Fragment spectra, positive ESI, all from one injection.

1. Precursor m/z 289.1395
strong (>30%): 121.065 [C8H9O+] 138.092 [C8H12NO+] 153.042 [C7H7NO3+•] 289.140 [precursor]
medium (5-30%): 70.065 [C4H8N+] 72.081 [C4H10N+] 122.068 143.118 [C7H15N2O+] 203.064 271.129 [C12H19N2O5+ loss of H2O]
-> Likely formula C12H20N2O6 ([M+H]+, ion C12H21N2O6+). A better scan would help confirm this. RT 20 s.
Candidates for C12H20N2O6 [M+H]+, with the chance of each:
4-[6-(2,3,4-trihydroxybutyl)pyrazin-2-yl]butane-1,2,3-triol, OCC(O)C(O)Cc1cncc(CC(O)C(O)CO)n1: 0.10
1-[5-(3,4-dihydroxybutyl)pyrazin-2-yl]butane-1,2,3,4-tetrol, OCC(O)CCc1cnc(C(O)C(O)C(O)CO)cn1: 0.07
4-[5-(2,3,4-trihydroxybutyl)pyrazin-2-yl]butane-1,2,3-triol, OCC(O)C(O)Cc1cnc(CC(O)C(O)CO)cn1 (in silico): 0.05
1-[5-(4,4-dihydroxybutyl)pyrazin-2-yl]butane-1,2,3,4-tetrol, OCC(O)C(O)C(O)c1cnc(CCCC(O)O)cn1: 0.03
none of these: 0.75

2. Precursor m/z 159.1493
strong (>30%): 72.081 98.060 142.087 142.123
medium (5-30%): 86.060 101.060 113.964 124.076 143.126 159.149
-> Likely formula C8H18N2O ([M+H]+, ion C8H19N2O+). RT 21 s.

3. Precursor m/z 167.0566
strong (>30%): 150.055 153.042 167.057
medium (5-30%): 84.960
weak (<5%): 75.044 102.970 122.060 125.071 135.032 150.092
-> Ion formula C6H7N4O2+; adduct and structure open. A better scan would help confirm this. Much of the strong signal is not assigned to this ion. RT 21 s.

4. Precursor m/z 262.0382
strong (>30%): 136.076 [C8H10NO+ tyrosine immonium] 216.033 [C8H10NO4S+ loss of CH2O2]
medium (5-30%): 86.097 119.049 [C8H7O+] 137.079 147.044 165.055 [C9H9O3+ loss of H3NO3S] 182.082 [C9H12NO3+ loss of SO3] 217.036 262.038 [precursor]
-> Likely tyrosine O-sulfate, NC(Cc1ccc(OS(=O)(=O)O)cc1)C(=O)O (C9H11NO6S, [M+H]+). RT 22 s.
Candidates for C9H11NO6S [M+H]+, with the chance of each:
tyrosine O-sulfate, NC(Cc1ccc(OS(=O)(=O)O)cc1)C(=O)O: 0.76
none of these: 0.24

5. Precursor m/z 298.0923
strong (>30%): 137.046 166.050 [C8H8NO3+] 178.050 [C9H8NO3+] 208.061 [C10H10NO4+ loss of C3H6O3] 280.082 [C13H14NO6+ loss of H2O] 282.097 298.092 [precursor]
medium (5-30%): 81.034 [C5H5O+] 160.039 [C9H6NO2+] 190.050 [C10H8NO3+]
-> Best ion formula, uncertain: C13H16NO7+. RT 23 s.

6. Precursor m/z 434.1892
strong (>30%): 169.097 [C8H13N2O2+] 434.189 [precursor]
medium (5-30%): 70.065 [C4H8N+] 72.081 [C4H10N+] 127.087 [C6H11N2O+] 201.070 272.143 [C12H22N3O2S+] 306.131 [C12H24N3O2S2+] 323.157 [C12H27N4O2S2+] 339.062
-> Likely formula C17H31N5O4S2 ([M+H]+, ion C17H32N5O4S2+). Class: Carboxylic acids and derivatives. RT 23 s.

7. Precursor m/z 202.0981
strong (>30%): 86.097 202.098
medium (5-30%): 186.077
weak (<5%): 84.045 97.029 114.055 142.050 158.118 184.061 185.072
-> Candidate ion formulas, none certain: C11H12N3O+ (41% of fragment height). If right, neutral C11H11N3O, [M+H]+. Under C11H12N3O+: fragment formulas: 185.072 C11H9N2O+, 84.045 C4H6NO+. RT 24 s.

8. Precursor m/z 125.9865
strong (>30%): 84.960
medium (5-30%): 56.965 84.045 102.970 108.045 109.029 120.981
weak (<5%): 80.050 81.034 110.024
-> Reads as calcium adduct ion (CaC3H4NO2+). RT 24 s.

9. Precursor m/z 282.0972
strong (>30%): 81.034 [C5H5O+] 84.045 [C4H6NO+] 166.050 [C8H8NO3+] 264.099 282.097 [precursor]
medium (5-30%): 70.065 [C4H8N+] 84.081 [C5H10N+] 121.065 [C8H9O+] 247.071 264.087 [C13H14NO5+ loss of H2O]
-> Best ion formula, uncertain: C13H16NO6+. RT 24 s.

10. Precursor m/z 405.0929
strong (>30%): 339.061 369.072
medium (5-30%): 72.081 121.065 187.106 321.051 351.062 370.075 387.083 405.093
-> Losses from the precursor: H2O to 387.083, 2 H2O to 369.072, 3 H2O to 351.062. Candidate ion formulas, none certain: C18H17N2O9+ (66% of fragment height). If right, neutral C18H16N2O9, [M+H]+. Under C18H17N2O9+: main product ions: 387.083 C18H15N2O8+, 369.072 C18H13N2O7+, 351.062 C18H11N2O6+, 339.061 C17H11N2O6+, 321.051 C17H9N2O5+, 121.065 C8H9O+, 72.081 C4H10N+. RT 25 s.

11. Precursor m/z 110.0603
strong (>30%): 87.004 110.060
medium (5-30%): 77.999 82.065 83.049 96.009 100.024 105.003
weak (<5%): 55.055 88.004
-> Best ion formula, uncertain: C6H8NO+. A better scan would help confirm this. Much of the strong signal is not assigned to this ion. RT 25 s.

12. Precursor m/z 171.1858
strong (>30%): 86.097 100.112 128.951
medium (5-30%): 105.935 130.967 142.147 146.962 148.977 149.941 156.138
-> Best ion formula, uncertain: C10H23N2+. RT 26 s.

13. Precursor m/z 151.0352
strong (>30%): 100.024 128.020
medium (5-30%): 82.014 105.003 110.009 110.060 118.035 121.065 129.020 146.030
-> Reads as magnesium adduct ion (MgC5H7N2O2+). RT 27 s.

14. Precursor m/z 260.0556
strong (>30%): 242.045 [C13H8NO4+ loss of H2O] 260.056 [precursor]
medium (5-30%): 243.049
weak (<5%): 84.081 86.096 116.071 136.076 144.102 216.033 241.061
-> Likely formula C13H9NO5 ([M+H]+, ion C13H10NO5+). RT 27 s.

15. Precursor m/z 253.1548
strong (>30%): 72.081 [C4H10N+] 165.055 [C9H9O3+ loss of C4H12N2] 236.128 [C13H18NO3+ loss of NH3] 253.155 [precursor]
medium (5-30%): 123.044 [C7H7O2+] 237.132
weak (<5%): 87.044 [C4H7O2+] 120.081 149.060 182.082
-> Likely N-(4-aminobutyl)-3-(3,4-dihydroxyphenyl)propanimidic acid, NCCCCNC(=O)CCc1ccc(O)c(O)c1 (C13H20N2O3, [M+H]+). RT 28 s.
Candidates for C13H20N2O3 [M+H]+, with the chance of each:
N-(4-aminobutyl)-3-(3,4-dihydroxyphenyl)propanimidic acid, NCCCCNC(=O)CCc1ccc(O)c(O)c1: 0.74
none of these: 0.26

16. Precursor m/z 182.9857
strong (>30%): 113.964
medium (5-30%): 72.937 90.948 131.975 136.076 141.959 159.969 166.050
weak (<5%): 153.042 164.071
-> Likely inorganic or metal-containing ion. RT 29 s.

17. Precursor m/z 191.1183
strong (>30%): 160.076 [C10H10NO+ loss of CH5N]
medium (5-30%): 148.076 [C9H10NO+ loss of C2H5N] 161.079
-> Likely N-Methylserotonin, CNCCc1c[nH]c2ccc(O)cc12 (C11H14N2O, [M+H]+). RT 29 s.
Candidates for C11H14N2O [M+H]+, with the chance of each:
N-Methylserotonin, CNCCc1c[nH]c2ccc(O)cc12: 0.78
none of these: 0.22

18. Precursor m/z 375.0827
strong (>30%): 321.051 [C17H9N2O5+ loss of 3 H2O] 339.062 [C17H11N2O6+ loss of 2 H2O] 357.072 [C17H13N2O7+ loss of H2O] 375.083 [precursor]
medium (5-30%): 84.081 86.097 179.034 [C9H7O4+] 200.140 340.065 358.076
-> Likely formula C17H14N2O8 ([M+H]+, ion C17H15N2O8+). A better scan would help confirm this. RT 30 s.
Candidates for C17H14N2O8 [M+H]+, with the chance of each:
Nc1c(C(=O)O)cc(Cc2cc(C(=O)O)c(N)c(C(=O)O)c2)cc1C(=O)O: 0.32
Nc1cc(C(=O)O)c(Cc2cc(C(=O)O)c(N)cc2C(=O)O)cc1C(=O)O: 0.10
none of these: 0.58

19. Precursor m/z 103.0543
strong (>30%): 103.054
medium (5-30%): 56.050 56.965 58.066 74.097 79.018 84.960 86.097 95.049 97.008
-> Not annotated. RT 31 s.

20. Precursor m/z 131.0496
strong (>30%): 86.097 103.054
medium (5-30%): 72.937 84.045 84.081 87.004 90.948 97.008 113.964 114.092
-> Losses from the precursor: CO to 103.054. By mass alone: 103.054 C8H7+, 84.081 C5H10N+. RT 31 s.

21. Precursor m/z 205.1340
strong (>30%): 58.066 [C3H8N+] 160.076 [C10H10NO+ loss of C2H7N]
medium (5-30%): 120.081 [C8H10N+ loss of C4H7NO] 161.079 162.055 205.134 [precursor]
weak (<5%): 59.069 166.087
-> [M+H]+ of C12H16N2O; a weak lead is Bufotenine, CN(C)CCc1c[nH]c2ccc(O)cc12 or something close to it. RT 31 s.
Candidates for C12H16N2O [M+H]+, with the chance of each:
Bufotenine, CN(C)CCc1c[nH]c2ccc(O)cc12: 0.18
2-[2-(dimethylamino)ethyl]-1H-indol-4-ol, CN(C)CCc1cc2c(O)cccc2[nH]1: 0.04
Psilocin, CN(C)CCc1c[nH]c2cccc(O)c12: 0.04
none of these: 0.74

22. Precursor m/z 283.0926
strong (>30%): 84.045 [C4H6NO+] 130.050 [C5H8NO3+] 154.050 [C7H8NO3+]
medium (5-30%): 136.040 [C7H6NO2+] 155.053 247.071 [C12H11N2O4+ loss of 2 H2O] 248.056 [C12H10NO5+ loss of H2O + NH3] 265.082 [C12H13N2O5+ loss of H2O] 266.066 [C12H12NO6+ loss of NH3] 283.092 [precursor]
-> Likely formula C12H14N2O6 ([M+H]+, ion C12H15N2O6+). RT 32 s.
Candidates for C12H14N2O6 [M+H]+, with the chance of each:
NC(CCC(=O)Nc1ccc(O)c(C(=O)O)c1)C(=O)O: 0.06
NC(CCC(=O)Nc1cc(C(=O)O)ccc1O)C(=O)O (in silico): 0.04
none of these: 0.90

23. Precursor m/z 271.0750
strong (>30%): 140.017 [C6H6NOS+] 182.027 [C8H8NO2S+ loss of C3H7NO2] 208.043 [C10H10NO2S+ loss of CH5NO2]
medium (5-30%): 141.021 166.032 [C8H8NOS+] 183.031 234.076 252.087 253.090 271.075 [precursor]
-> Likely 3-(Cystein-S-yl)paracetamol, CC(=O)Nc1ccc(O)c(SCC(N)C(=O)O)c1 (C11H14N2O4S, [M+H]+). RT 32 s.
Candidates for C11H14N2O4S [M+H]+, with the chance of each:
3-(Cystein-S-yl)paracetamol, CC(=O)Nc1ccc(O)c(SCC(N)C(=O)O)c1: 0.74
none of these: 0.26

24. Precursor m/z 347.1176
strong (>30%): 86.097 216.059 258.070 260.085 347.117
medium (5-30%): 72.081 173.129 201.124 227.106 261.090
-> Candidate ion formulas, none certain: C16H19N4O3S+ (86% of fragment height). If right, neutral C16H18N4O3S, [M+H]+. Under C16H19N4O3S+: fragment formulas: 260.085 C13H14N3OS+, 258.070 C13H12N3OS+, 216.059 C11H10N3S+, 86.097 C5H12N+, 72.081 C4H10N+. RT 32 s.

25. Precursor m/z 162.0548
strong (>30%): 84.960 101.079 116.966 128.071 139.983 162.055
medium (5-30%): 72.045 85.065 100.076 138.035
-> Best ion formula, uncertain: C9H8NO2+. A better scan would help confirm this. Much of the strong signal is not assigned to this ion. RT 32 s.

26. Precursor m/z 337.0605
strong (>30%): 95.060 [C5H7N2+] 108.045 [C6H6NO+] 156.012 [C6H6NO2S+] 184.087 [C11H10N3+] 250.065 [C11H12N3O2S+ loss of C2HNO3] 293.070 [C12H13N4O3S+ loss of CO2]
medium (5-30%): 135.056 [C7H7N2O+] 182.072 [C11H8N3+] 199.018 [C7H7N2O3S+] 249.057 [C11H11N3O2S+•]
-> Likely formula C13H12N4O5S ([M+H]+, ion C13H13N4O5S+). RT 33 s.

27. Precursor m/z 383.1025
strong (>30%): 95.060 [C5H7N2+] 107.061 [C6H7N2+] 383.102 [precursor]
medium (5-30%): 108.068 [C6H8N2+•] 139.051 [C6H7N2O2+] 182.072 [C11H8N3+] 184.087 [C11H10N3+] 207.077 [C10H11N2O3+] 223.071 [C10H11N2O4+] 225.087 [C10H13N2O4+]
-> Best ion formula, uncertain: C15H19N4O6S+. RT 33 s.

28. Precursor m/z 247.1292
strong (>30%): 86.097 [C5H12N+] 88.039 [C3H6NO2+] 104.053 132.102 [C6H14NO2+] 141.102 [C7H13N2O+] 166.087 [C9H12NO2+ loss of CH7NO3] 184.043 201.124 [C9H17N2O3+ loss of CH2O2] 212.092 [C10H14NO4+ loss of H2O + NH3] 230.048
-> Likely formula C10H18N2O5 ([M+H]+, ion C10H19N2O5+). Class: Carboxylic acids and derivatives. RT 35 s.
Candidates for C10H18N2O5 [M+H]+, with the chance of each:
Asp-Ile, CCC(C)C(NC(=O)C(N)CC(=O)O)C(=O)O: 0.17
aspartylleucine, CC(C)CC(NC(=O)C(N)CC(=O)O)C(=O)O: 0.07
none of these: 0.76

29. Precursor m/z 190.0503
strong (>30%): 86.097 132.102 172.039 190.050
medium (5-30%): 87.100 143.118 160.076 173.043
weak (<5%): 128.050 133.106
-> Best ion formula, uncertain: C10H8NO3+. RT 36 s.

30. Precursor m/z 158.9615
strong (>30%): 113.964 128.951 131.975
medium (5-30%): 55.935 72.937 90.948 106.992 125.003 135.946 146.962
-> Likely inorganic or metal-containing ion. RT 36 s.

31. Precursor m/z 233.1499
strong (>30%): 74.060 [C3H8NO+]
medium (5-30%): 56.050 [C3H6N+] 86.097 [C5H12N+] 132.102 [C6H14NO2+] 187.145 [C9H19N2O2+ loss of CH2O2] 188.925 193.931 211.940 215.139 [C10H19N2O3+ loss of H2O] 233.150 [precursor]
-> Likely formula C10H20N2O4 ([M+H]+, ion C10H21N2O4+). RT 36 s.
Candidates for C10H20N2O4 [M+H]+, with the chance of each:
Threonylleucine, CC(C)CC(NC(=O)C(N)C(C)O)C(=O)O: 0.30
Thr-Ile, CCC(C)C(NC(=O)C(N)C(C)O)C(=O)O: 0.10
none of these: 0.60

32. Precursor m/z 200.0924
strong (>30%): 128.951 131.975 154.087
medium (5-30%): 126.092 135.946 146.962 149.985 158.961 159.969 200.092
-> Ion formula C9H14NO4+; adduct and structure open. A better scan would help confirm this. Much of the strong signal is not assigned to this ion. RT 37 s.

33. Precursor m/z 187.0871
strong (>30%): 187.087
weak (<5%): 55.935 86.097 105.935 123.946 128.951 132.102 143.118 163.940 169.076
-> Losses from the precursor: H2O to 169.076. RT 37 s.

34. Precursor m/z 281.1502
strong (>30%): 72.081 [C4H10N+] 136.076 [C8H10NO+] 281.150 [precursor]
medium (5-30%): 84.045 [C4H6NO+] 130.050 [C5H8NO3+] 137.080 154.050 [C7H8NO3+] 182.081 [C9H12NO3+ loss of C5H9NO] 235.144 [C13H19N2O2+ loss of CH2O2] 271.013
-> [M+H]+ of C14H20N2O4; a weak lead is Val-Tyr, CC(C)C(N)C(=O)NC(Cc1ccc(O)cc1)C(=O)O or something close to it. RT 37 s.
Candidates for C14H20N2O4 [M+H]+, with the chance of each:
Val-Tyr, CC(C)C(N)C(=O)NC(Cc1ccc(O)cc1)C(=O)O: 0.21
Tyrosyl-Valine, CC(C)C(NC(=O)C(N)Cc1ccc(O)cc1)C(=O)O: 0.05
none of these: 0.74

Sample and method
Organism or sample type: Homo sapiens
Acquired on: Q Exactive
Preparation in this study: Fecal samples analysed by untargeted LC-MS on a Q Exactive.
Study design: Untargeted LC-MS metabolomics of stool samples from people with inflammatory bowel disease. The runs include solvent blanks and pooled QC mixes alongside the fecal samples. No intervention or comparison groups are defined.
Material: feces
Clinical group: inflammatory bowel disease
Project: IBD Stool Samples Metabolomics
Repository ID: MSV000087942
